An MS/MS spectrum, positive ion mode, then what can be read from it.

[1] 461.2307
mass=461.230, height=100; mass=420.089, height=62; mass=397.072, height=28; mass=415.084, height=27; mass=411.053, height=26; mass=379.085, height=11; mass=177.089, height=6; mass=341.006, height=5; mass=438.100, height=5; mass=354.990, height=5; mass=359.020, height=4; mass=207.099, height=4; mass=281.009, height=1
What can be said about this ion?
Ion formula probably C27H34NaO5+. This ion alone may not settle the call. Much of the strong signal is not assigned to this ion. Retention 478 s.

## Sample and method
Source: Glycyrrhiza glabra
Acquired on: Orbitrap Fusion
This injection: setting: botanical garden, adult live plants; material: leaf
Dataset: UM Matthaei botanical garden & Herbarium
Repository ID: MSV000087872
